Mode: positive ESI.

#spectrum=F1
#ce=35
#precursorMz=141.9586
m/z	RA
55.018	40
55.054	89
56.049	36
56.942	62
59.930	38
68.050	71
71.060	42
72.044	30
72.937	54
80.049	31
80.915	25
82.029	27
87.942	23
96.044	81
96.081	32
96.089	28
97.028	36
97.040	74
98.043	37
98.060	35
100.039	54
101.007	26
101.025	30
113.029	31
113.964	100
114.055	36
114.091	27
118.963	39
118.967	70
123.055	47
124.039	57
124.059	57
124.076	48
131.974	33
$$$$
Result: Losses from the precursor: CO to 113.964. tR 4.9 min.

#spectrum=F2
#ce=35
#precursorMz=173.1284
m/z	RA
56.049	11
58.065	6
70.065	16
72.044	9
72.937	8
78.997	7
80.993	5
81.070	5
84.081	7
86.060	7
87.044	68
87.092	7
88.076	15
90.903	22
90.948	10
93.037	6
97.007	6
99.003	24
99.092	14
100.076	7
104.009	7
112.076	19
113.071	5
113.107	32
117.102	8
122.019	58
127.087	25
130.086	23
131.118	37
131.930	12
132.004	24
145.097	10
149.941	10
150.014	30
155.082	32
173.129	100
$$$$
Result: C8H17N2O2+; most likely C8H16N2O2 as [M+H]+. No structure assigned. tR 4.9 min.
Peak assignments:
- 56.049: C3H6N+
- 58.065: C3H8N+
- 70.065: C4H8N+
- 72.044: C3H6NO+
- 81.070: C6H9+
- 84.081: C5H10N+
- 86.060: C4H8NO+
- 87.044: C4H7O2+
- 87.092: C4H11N2+
- 88.076: C4H10NO+
- 99.092: C5H11N2+
- 100.076: C5H10NO+
- 112.076: C6H10NO+
- 113.071: C5H9N2O+
- 113.107: C6H13N2+
- 117.102: C5H13N2O+
- 127.087: C6H11N2O+
- 130.086: C6H12NO2+
- 131.118: C6H15N2O+
- 145.097: C6H13N2O2+
- 173.129: precursor
Possible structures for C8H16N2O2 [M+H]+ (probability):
- 2-piperazin-1-ylethyl acetate, CC(=O)OCCN1CCNCC1 0.22
- 1-[4-(2-hydroxyethyl)piperazin-1-yl]ethanone, CC(=O)N1CCN(CCO)CC1 0.06
- other 0.72

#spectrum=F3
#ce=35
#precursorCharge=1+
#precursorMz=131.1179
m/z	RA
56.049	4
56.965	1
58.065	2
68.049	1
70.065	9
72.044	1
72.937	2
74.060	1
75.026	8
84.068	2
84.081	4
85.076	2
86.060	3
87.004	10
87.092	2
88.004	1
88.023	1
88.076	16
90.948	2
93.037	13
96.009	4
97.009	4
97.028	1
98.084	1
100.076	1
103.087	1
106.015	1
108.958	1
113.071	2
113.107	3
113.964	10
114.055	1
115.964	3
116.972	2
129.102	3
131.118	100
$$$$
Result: [M+H]+ of C6H14N2O; probably 1-Piperazineethanol, OCCN1CCNCC1 or a near isomer. tR 4.9 min.

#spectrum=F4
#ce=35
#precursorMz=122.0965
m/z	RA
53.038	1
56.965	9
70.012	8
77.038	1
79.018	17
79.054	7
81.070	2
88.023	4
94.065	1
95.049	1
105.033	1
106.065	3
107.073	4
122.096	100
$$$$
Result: C8H12N+; most likely C8H11N as [M+H]+. No structure assigned. tR 4.9 min.

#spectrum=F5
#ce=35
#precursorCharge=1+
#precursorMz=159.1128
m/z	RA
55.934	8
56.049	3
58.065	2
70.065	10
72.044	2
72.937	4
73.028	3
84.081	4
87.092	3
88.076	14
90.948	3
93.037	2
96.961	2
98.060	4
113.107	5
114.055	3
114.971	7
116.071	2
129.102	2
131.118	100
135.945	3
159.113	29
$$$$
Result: Likely 4-(2-hydroxyethyl)piperazine-1-carbaldehyde, O=CN1CCN(CCO)CC1 (C7H14N2O2, [M+H]+). tR 4.9 min.
Peak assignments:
- 70.065: C4H8N+
- 88.076: C4H10NO+
- 98.060: C5H8NO+
- 113.107: C6H13N2+
- 131.118: C6H15N2O+
- 159.113: precursor
Possible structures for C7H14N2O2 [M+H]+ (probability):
- 4-(2-hydroxyethyl)piperazine-1-carbaldehyde, O=CN1CCN(CCO)CC1 0.72
- 1-(2-hydroxyethyl)-3-methylpiperazin-2-one, CC1NCCN(CCO)C1=O 0.03
- other 0.25

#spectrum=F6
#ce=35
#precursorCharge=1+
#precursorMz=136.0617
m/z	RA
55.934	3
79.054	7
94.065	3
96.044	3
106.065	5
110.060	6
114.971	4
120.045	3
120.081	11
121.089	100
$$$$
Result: Ion formula C5H6N5+; adduct and structure open. This scan alone may not settle the call. Some main peaks are unassigned, so the spectrum may be mixed. tR 4.9 min.

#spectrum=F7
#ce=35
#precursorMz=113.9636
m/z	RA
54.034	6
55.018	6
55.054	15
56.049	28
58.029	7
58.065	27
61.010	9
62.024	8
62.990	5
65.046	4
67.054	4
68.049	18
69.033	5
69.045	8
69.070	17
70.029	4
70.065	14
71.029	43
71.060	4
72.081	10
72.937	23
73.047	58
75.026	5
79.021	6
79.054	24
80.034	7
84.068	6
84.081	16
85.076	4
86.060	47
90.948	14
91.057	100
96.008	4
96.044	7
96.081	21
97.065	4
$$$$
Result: Unknown. The spectrum may be mixed. tR 4.9 min.

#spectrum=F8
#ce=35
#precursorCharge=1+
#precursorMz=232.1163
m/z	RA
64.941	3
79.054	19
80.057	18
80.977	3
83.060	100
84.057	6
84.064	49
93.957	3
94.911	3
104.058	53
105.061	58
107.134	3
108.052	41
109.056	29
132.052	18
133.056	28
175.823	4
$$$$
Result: By mass alone: 83.060 C4H7N2+, 79.054 C6H7+. tR 4.9 min.

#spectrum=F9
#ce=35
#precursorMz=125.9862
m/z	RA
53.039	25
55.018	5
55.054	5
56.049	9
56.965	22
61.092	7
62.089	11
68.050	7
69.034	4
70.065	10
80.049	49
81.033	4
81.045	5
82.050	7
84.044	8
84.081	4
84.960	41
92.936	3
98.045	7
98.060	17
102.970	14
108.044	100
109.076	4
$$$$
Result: Unknown. The spectrum may be mixed. tR 4.9 min.

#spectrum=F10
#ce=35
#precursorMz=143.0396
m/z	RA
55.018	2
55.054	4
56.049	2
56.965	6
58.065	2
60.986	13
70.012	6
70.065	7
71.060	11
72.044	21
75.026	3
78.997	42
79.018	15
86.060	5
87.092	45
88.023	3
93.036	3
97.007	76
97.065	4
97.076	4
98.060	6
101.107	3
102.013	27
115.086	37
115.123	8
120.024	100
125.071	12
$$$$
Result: By mass alone: 98.060 C5H8NO+, 72.044 C3H6NO+, 70.065 C4H8N+. The spectrum may be mixed. tR 4.9 min.

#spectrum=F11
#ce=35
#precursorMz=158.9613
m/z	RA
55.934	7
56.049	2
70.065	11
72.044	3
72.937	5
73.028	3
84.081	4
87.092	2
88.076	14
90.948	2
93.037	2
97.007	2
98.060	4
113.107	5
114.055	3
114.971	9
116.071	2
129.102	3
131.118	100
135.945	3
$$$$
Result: Reads as iron adduct ion (FeC3H5NO3+). This scan alone may not settle the call. The spectrum may be mixed. tR 4.9 min.

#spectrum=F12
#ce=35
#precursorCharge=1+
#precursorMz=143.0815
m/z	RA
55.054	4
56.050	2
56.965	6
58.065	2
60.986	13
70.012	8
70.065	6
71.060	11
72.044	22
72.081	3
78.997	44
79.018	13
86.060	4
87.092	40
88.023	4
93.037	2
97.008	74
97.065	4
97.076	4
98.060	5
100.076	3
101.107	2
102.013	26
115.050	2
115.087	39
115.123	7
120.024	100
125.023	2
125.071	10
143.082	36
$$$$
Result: Ion formula C6H11N2O2+; adduct and structure open. Some main peaks are unassigned, so the spectrum may be mixed. The spectrum may be mixed. tR 4.9 min.

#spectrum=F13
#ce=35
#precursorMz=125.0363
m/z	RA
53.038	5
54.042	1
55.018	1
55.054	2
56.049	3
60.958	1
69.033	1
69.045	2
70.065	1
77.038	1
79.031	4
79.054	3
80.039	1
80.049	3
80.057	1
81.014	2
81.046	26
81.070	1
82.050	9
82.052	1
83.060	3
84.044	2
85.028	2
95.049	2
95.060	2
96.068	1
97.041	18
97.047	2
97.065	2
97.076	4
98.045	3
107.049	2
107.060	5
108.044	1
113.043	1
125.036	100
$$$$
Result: Losses from the precursor: CO to 97.041, CO2 to 81.046. By mass alone: 69.045 C3H5N2+, 55.018 C3H3O+, 53.038 C4H5+. The spectrum may be mixed. tR 4.9 min.

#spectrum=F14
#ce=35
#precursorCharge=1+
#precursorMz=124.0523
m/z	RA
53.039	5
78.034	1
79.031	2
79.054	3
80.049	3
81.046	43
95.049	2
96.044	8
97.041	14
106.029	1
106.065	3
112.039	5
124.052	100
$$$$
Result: Losses from the precursor: HCN to 97.041, HNCO to 81.046. By mass alone: 96.044 C5H6NO+, 80.049 C5H6N+, 79.054 C6H7+, 53.039 C4H5+. tR 4.9 min.

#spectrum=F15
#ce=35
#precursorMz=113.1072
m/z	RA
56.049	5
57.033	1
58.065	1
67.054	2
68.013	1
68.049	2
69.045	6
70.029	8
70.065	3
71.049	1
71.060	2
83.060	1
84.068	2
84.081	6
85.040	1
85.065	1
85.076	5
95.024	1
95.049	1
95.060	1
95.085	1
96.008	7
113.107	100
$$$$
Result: Ion formula C6H13N2+; adduct and structure open. The spectrum may be mixed. tR 4.9 min.
Peak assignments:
- 56.049: C3H6N+
- 58.065: C3H8N+
- 67.054: C5H7+
- 68.049: C4H6N+
- 69.045: C3H5N2+
- 70.065: C4H8N+
- 71.060: C3H7N2+
- 83.060: C4H7N2+
- 84.081: C5H10N+
- 85.076: C4H9N2+
- 113.107: precursor

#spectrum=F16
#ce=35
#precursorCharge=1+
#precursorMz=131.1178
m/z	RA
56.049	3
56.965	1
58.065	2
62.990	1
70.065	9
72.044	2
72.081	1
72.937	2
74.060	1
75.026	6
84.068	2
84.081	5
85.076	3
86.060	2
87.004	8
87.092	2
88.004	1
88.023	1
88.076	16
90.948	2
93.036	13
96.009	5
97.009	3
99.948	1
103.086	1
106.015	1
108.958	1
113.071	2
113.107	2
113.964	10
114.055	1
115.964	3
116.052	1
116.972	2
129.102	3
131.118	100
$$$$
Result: [M+H]+ of C6H14N2O; probably 1-Piperazineethanol, OCCN1CCNCC1 or a near isomer. tR 4.9 min.

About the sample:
Source: Homo sapiens
Mass spectrometer: Thermo Orbitrap Fusion Lumos Tribrid
Material: pre-infusion CD19 CAR-T cells
Clinical group: leukemia
Method: reversed-phase positive mode
This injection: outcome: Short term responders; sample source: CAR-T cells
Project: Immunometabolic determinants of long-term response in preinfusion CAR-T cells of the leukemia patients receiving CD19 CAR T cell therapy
